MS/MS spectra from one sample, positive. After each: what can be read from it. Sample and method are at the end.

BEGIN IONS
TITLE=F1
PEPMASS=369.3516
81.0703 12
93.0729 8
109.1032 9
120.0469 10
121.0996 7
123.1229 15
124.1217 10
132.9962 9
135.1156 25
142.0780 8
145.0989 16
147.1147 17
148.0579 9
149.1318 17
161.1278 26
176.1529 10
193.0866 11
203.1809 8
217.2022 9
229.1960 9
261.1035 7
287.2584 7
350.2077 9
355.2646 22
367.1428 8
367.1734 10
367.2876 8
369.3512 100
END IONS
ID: The ion is C27H45+. A better scan would help confirm this. Eluted at 13.1 min.

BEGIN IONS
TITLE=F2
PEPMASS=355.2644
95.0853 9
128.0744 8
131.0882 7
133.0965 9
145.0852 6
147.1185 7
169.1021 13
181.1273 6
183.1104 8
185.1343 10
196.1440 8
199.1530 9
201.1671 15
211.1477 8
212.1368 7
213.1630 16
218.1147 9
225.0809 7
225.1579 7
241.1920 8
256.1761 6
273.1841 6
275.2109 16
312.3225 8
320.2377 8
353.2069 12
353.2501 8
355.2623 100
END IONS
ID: Peaks explained: 273.1841 C18H25O2+, 213.1630 C16H21+, 211.1477 C16H19+, 185.1343 C14H17+, 169.1021 C13H13+, 95.0853 C7H11+. Tentative composition C24H35O2+. Eluted at 13.1 min.

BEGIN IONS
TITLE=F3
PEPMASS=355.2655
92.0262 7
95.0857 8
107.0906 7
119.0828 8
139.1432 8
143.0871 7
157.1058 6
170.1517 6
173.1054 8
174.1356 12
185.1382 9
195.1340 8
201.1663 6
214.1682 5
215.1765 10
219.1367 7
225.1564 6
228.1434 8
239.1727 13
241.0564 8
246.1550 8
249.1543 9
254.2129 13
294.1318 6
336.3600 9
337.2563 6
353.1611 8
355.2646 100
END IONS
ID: Losses from the precursor: H2O to 337.2563. Tentative composition C24H35O2+. A better scan would help confirm this. Eluted at 13.1 min.

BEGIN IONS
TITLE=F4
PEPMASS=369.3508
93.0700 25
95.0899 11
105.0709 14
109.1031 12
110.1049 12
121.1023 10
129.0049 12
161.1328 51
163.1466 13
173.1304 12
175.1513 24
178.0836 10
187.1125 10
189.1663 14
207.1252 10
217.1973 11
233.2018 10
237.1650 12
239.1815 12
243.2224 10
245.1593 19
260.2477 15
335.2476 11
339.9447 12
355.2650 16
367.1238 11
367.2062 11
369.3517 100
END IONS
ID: The ion is C27H45+. A better scan would help confirm this. Eluted at 13.1 min.

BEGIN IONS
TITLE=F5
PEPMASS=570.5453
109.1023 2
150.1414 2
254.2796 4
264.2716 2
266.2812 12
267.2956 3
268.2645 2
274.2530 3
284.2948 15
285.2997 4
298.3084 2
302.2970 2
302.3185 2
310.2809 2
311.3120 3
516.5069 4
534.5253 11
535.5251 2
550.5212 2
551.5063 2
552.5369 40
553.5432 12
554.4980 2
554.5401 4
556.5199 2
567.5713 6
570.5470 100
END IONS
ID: Losses from the precursor: H2O to 552.5369, 2 H2O to 534.5253. Ion C35H72NO4+, likely [M+H]+ of C35H71NO4; structure open. A better scan would help confirm this. (p = 0.78). Eluted at 13.2 min.

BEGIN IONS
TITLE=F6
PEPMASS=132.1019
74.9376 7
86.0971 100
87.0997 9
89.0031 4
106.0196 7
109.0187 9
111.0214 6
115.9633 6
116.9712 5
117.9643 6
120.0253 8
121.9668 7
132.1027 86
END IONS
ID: Losses from the precursor: CH2O2 to 86.0971. [M+H]+ of C6H13NO2; a weak lead is Leucine, CC(C)CC(N)C(=O)O or something close to it. Class: Carboxylic acids and derivatives. A better scan would help confirm this. (p = 0.55). Eluted at 13.2 min.
Ranked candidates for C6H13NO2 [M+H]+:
Leucine, CC(C)CC(N)C(=O)O (0.55)
Isoleucine, CCC(C)C(N)C(=O)O (0.10)
not listed (0.35)

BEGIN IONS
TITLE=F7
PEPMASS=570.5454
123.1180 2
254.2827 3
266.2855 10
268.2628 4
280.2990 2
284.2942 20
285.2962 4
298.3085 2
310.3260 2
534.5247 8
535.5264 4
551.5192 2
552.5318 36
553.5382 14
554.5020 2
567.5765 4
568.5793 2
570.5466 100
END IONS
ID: Losses from the precursor: 2 H2O to 534.5247. A weak lead: Cer 35:0;O3, C35H71NO4, [M+H]+. (p = 0.51). Eluted at 13.2 min.

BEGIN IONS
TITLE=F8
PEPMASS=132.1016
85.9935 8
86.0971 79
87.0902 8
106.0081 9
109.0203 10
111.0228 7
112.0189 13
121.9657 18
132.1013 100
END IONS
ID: Losses from the precursor: CH2O2 to 86.0971. [M+H]+ of C6H13NO2; a weak lead is Leucine, CC(C)CC(N)C(=O)O or something close to it. Class: Carboxylic acids and derivatives. A better scan would help confirm this. (p = 0.56). Eluted at 13.2 min.
Ranked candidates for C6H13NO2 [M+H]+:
Leucine, CC(C)CC(N)C(=O)O (0.56)
Isoleucine, CCC(C)C(N)C(=O)O (0.07)
not listed (0.37)

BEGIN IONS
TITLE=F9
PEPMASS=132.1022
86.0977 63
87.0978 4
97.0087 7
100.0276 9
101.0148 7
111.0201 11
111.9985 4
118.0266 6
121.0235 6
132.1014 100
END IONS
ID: Losses from the precursor: CH2O2 to 86.0977. [M+H]+ of C6H13NO2; a weak lead is Leucine, CC(C)CC(N)C(=O)O or something close to it. Class: Carboxylic acids and derivatives. A better scan would help confirm this. (p = 0.67). Eluted at 13.2 min.
Ranked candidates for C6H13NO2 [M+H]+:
Leucine, CC(C)CC(N)C(=O)O (0.67)
Isoleucine, CCC(C)C(N)C(=O)O (0.04)
not listed (0.29)

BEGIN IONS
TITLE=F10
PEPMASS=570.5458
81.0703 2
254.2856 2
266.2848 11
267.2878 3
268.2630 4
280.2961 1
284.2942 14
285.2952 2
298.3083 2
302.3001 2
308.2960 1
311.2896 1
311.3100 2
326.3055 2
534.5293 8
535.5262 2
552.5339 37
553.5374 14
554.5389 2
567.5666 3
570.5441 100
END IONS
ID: Losses from the precursor: H2O to 552.5339. Assigned ions: 552.5339 C35H70NO3+, 534.5293 C35H68NO2+, 284.2942 C18H38NO+, 266.2848 C18H36N+. A weak lead: Cer 35:0;O3, C35H71NO4, [M+H]+. (p = 0.51). Eluted at 13.2 min.

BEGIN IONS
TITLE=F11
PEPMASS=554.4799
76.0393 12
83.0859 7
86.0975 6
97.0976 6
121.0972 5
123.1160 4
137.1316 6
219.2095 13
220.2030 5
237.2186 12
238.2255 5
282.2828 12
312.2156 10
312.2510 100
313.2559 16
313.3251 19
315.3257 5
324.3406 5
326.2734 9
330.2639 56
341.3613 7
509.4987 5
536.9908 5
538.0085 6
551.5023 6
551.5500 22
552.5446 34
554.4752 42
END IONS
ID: Tentative composition C33H64NO5+. A better scan would help confirm this. Eluted at 13.3 min.

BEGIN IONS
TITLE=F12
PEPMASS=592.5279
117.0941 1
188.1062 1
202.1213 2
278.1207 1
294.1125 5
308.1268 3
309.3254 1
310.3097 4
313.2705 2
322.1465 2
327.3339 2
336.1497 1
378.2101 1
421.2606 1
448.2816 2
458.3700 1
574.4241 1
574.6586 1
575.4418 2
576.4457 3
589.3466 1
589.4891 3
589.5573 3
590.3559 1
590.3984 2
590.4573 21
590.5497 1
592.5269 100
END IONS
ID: Tentative composition C35H71NNaO4+. This ion alone may not settle the call. Eluted at 13.3 min.

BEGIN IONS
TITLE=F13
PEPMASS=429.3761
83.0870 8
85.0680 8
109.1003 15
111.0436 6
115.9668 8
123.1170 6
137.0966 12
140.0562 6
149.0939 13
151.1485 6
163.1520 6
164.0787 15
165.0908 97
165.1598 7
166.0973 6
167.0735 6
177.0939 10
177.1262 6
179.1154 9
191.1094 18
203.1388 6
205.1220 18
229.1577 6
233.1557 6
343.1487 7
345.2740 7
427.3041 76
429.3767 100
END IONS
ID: The ion is C29H49O2+. A better scan would help confirm this. (p = 0.96). Eluted at 13.3 min.

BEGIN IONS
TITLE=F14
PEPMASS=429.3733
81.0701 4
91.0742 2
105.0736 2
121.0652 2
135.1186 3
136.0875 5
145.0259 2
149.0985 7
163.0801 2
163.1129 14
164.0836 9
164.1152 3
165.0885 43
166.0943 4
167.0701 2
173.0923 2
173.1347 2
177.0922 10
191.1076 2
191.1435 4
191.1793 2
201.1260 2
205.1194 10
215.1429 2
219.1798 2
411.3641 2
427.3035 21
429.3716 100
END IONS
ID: The ion is C29H49O2+. A better scan would help confirm this. Eluted at 13.4 min.

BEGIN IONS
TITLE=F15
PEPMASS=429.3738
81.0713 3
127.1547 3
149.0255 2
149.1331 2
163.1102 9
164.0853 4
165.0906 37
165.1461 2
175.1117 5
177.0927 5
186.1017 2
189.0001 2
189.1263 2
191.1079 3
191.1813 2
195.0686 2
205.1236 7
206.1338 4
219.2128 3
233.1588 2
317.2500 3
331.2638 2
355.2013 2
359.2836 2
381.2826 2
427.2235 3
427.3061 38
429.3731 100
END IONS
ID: The ion is C29H49O2+. Eluted at 13.4 min.

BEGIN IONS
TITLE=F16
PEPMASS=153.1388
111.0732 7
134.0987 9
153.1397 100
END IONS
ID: Tentative composition C9H17N2+. A better scan would help confirm this. Eluted at 13.5 min.

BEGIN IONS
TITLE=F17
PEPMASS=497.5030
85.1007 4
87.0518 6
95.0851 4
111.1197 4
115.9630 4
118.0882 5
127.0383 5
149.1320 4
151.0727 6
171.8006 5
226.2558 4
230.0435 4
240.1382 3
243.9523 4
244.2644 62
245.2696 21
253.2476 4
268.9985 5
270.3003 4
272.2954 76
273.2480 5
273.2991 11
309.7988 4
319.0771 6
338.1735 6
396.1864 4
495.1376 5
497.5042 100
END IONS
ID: Small ions: 85.1007 C6H13+. Candidate ion formulas, none certain: C31H65N2O2+ (35% of fragment height). Eluted at 13.5 min.

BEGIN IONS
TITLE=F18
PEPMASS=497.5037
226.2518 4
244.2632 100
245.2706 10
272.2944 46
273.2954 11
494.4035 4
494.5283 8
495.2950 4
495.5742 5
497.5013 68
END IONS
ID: Candidate ion formulas, none certain: C31H65N2O2+ (34% of fragment height). Eluted at 13.5 min.

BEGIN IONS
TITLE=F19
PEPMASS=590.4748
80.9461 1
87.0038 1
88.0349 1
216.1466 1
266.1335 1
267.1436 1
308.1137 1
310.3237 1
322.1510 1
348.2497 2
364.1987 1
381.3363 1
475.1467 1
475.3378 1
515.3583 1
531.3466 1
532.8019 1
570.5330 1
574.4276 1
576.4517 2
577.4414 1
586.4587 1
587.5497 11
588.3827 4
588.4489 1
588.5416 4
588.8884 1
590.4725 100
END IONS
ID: Tentative composition C34H65NNaO5+. This ion alone may not settle the call. Eluted at 13.5 min.

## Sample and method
Source: Mus musculus
MS platform: maXis
Material: cecum
Treatment: saline, Streptococcus
Project: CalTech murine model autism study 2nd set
